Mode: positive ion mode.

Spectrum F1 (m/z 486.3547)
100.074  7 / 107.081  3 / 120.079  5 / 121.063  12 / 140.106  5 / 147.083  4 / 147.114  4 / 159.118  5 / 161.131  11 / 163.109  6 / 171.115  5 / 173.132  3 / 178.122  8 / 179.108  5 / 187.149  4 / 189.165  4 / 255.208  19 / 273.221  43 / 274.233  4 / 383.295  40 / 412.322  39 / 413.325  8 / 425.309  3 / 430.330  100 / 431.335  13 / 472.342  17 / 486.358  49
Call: Best ion formula, uncertain: C30H48NO4+. RT 279 s.

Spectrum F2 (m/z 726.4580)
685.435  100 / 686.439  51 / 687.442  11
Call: Ranked ion formulas (unconfirmed): C35H68NO14+ (score 0.09, explains 95%). RT 675 s.

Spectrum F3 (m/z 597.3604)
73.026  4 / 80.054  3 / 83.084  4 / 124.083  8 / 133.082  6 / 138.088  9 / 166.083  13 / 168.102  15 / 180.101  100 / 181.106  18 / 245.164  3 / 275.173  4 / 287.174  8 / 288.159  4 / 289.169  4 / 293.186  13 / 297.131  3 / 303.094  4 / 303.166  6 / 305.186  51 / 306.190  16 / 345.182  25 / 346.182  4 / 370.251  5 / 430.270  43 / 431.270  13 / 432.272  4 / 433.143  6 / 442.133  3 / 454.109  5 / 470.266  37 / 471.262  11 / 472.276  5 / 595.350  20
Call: Likely Stercobilinogen, CCC1C(=O)NC(Cc2[nH]c(Cc3[nH]c(CC4NC(=O)C(C)C4CC)c(C)c3CCC(=O)O)c(CCC(=O)O)c2C)C1C (C33H48N4O6, [M+H]+). Likely class: Tetrapyrroles and derivatives. Confidence 0.73. RT 292 s.
Assigned peaks: 83.084 = C6H11+; 180.101 = C10H14NO2+; 287.174 = C17H23N2O2+; 288.159 = C17H22NO3+; 289.169 = C20H21N2+; 303.094 = C15H15N2O5+; 303.166 = C17H23N2O3+; 345.182 = C24H25O2+; 370.251 = C27H32N+; 430.270 = C29H36NO2+; 470.266 = C31H36NO3+; 471.262 = C30H35N2O3+; 472.276 = C26H38N3O5+
Candidates for C33H48N4O6 [M+H]+, with the chance of each: Stercobilinogen, CCC1C(=O)NC(Cc2[nH]c(Cc3[nH]c(CC4NC(=O)C(C)C4CC)c(C)c3CCC(=O)O)c(CCC(=O)O)c2C)C1C (73%); none of these (27%)

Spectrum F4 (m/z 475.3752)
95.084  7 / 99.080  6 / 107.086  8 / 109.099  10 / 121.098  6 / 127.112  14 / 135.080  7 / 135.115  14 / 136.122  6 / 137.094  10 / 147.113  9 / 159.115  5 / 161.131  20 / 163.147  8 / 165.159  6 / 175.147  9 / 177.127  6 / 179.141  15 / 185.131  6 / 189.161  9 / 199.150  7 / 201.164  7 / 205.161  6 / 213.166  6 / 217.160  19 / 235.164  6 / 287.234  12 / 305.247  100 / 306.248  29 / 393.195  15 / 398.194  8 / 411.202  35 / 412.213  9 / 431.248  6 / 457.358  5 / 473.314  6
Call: By mass alone: 163.147 C12H19+, 161.131 C12H17+, 159.115 C12H15+, 135.115 C10H15+, 135.080 C9H11O+, 99.080 C6H11O+, 95.084 C7H11+. RT 356 s.

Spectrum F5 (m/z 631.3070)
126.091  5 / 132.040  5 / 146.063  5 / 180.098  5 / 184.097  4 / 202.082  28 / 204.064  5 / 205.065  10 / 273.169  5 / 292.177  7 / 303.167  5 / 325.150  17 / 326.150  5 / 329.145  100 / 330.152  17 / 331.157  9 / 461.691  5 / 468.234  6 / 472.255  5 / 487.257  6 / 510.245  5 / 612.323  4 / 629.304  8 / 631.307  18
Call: Best ion formula, uncertain: C33H44N4NaO7+. Confidence 0.51. RT 273 s.
Assigned peaks: 126.091 = C7H12NO+; 180.098 = C8H15NNaO2+; 204.064 = C11H10NO3+; 273.169 = C15H21N4O+; 330.152 = C15H24NO7+; 487.257 = C30H35N2O4+
Candidates for C33H44N4O7 [M+Na]+, with the chance of each: CCC1=C(C)C(Cc2[nH]c(Cc3[nH]c(CC4NC(=O)C(C)=C4CCO)c(C)c3CCC(=O)O)c(CCC(=O)O)c2C)NC1=O (25%); none of these (75%)

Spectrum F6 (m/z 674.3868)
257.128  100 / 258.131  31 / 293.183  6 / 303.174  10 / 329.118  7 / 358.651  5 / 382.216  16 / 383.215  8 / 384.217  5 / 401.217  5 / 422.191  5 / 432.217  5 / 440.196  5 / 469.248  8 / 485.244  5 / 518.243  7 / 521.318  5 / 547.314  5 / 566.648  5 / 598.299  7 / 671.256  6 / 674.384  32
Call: Best ion formula, uncertain: C38H52N5O6+. RT 277 s.

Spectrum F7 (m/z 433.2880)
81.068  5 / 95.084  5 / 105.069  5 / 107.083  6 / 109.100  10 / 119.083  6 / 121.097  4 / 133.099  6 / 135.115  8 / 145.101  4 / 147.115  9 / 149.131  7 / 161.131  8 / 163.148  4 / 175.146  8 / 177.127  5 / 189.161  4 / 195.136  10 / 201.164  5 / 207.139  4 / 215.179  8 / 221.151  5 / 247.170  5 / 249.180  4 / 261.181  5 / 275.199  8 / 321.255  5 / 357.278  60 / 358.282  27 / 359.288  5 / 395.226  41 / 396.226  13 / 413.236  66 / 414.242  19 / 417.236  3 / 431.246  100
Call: Composition C24H42NaO5+; not identified further. This ion alone may not settle the call. Some main peaks are unassigned, so the spectrum may be mixed. RT 359 s.

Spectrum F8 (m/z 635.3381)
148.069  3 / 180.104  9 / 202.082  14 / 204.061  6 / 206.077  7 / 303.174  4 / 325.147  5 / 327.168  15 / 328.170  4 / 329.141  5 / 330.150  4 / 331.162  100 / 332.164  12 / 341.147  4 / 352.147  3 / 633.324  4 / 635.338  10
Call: Best ion formula, uncertain: C33H48N4NaO7+. This ion alone may not settle the call. Confidence 0.65. RT 276 s.
Assigned peaks: 204.061 = C9H11NNaO3+; 206.077 = C9H13NNaO3+; 635.338 = precursor

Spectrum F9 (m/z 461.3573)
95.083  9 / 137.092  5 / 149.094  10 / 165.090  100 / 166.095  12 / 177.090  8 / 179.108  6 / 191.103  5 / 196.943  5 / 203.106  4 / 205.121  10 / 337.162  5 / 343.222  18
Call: Ion C29H49O4+, likely [M+H]+ of C29H48O4; structure open. Confidence 0.84. RT 440 s.
Assigned peaks: 149.094 = C10H13O+; 165.090 = C10H13O2+; 177.090 = C11H13O2+; 203.106 = C13H15O2+; 205.121 = C13H17O2+
Candidates for C29H48O4 [M+H]+, with the chance of each: 13'-carboxy-alpha-tocopherol, Cc1c(C)c2c(c(C)c1O)CCC(C)(CCCC(C)CCCC(C)CCCC(C)C(=O)O)O2 (47%); Cc1c(O)cc2c(c1C)OC(C)(CCCC(C)C(CCC(C)CCCC(C)C)C(=O)O)CC2 (5%); none of these (48%)

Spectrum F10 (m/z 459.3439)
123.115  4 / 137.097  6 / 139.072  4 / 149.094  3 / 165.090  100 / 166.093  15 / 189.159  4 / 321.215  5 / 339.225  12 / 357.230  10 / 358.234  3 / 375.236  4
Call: Best ion formula, uncertain: C29H47O4+. This spectrum alone may not be enough to confirm it. Confidence 0.71. RT 429 s.
Assigned peaks: 123.115 = C9H15+; 165.090 = C10H13O2+
Candidates for C29H46O4 [M+H]+, with the chance of each: CC(=CCCC(C)CCCC(C)CCCC1(C)CCc2c(C)c(O)c(C)c(C)c2O1)C(=O)O (in silico) (6%); Cc1c(C)c2c(c(C=O)c1O)CCC(C)(C(=O)CCC(C)CCCC(C)CCCC(C)C)O2 (4%); none of these (90%)

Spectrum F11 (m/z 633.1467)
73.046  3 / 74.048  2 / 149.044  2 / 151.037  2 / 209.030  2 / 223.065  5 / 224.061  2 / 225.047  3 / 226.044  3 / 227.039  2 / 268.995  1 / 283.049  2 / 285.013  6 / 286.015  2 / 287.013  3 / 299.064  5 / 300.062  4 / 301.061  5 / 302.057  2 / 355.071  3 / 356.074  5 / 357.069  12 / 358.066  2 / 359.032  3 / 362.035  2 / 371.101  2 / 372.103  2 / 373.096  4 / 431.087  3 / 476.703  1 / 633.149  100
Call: Likely siloxane background ion. A better scan would help confirm this. Confidence 0.93. RT 540 s.

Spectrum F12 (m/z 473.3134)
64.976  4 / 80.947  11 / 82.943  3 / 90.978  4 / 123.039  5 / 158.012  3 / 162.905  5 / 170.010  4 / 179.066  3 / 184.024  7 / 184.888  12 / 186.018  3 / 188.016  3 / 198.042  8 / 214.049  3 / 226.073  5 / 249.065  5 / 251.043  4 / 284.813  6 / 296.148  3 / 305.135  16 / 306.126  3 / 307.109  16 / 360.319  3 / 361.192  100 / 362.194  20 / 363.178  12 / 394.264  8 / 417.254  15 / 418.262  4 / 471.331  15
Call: Best ion formula, uncertain: C31H41N2O2+. RT 557 s.

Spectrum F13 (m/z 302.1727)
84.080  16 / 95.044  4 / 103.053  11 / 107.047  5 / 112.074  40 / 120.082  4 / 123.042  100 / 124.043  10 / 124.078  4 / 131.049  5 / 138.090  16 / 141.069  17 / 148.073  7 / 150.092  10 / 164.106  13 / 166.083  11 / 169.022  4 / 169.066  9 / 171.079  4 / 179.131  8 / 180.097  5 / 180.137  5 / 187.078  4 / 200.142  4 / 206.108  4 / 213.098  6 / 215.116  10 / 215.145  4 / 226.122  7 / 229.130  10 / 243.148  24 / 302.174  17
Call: Ion C18H24NO3+, likely [M+H]+ of C18H23NO3; structure open. Confidence 0.85. RT 289 s.
Assigned peaks: 84.080 = C5H10N+; 103.053 = C8H7+; 107.047 = C7H7O+; 112.074 = C6H10NO+; 123.042 = C7H7O2+; 138.090 = C8H12NO+; 141.069 = C11H9+; 164.106 = C10H14NO+; 171.079 = C12H11O+; 180.137 = C11H18NO+; 200.142 = C14H18N+; 302.174 = precursor
Candidates for C18H23NO3 [M+H]+, with the chance of each: O=C(C=CC=CCCc1ccc(O)c(O)c1)N1CCCCC1 (in silico) (17%); none of these (83%)

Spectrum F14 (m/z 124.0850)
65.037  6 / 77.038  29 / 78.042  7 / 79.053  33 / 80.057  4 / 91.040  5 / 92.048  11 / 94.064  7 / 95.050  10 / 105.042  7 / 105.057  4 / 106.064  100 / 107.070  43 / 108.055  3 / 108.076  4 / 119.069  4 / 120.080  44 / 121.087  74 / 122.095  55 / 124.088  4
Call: By mass alone: 94.064 C6H8N+, 92.048 C6H6N+, 79.053 C6H7+, 77.038 C6H5+. RT 728 s.

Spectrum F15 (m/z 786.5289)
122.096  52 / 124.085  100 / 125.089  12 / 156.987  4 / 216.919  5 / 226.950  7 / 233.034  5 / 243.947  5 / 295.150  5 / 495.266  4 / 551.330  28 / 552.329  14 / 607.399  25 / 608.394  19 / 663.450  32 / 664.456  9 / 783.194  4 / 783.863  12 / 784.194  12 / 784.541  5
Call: By mass alone: 124.085 C6H10N3+, 122.096 C8H12N+. RT 676 s.

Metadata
Organism or sample type: Homo sapiens
MS platform: maXis
Preparation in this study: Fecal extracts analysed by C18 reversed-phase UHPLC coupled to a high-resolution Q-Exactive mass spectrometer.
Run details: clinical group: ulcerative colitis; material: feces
Title: IBD Severity Part 2 Human Samples
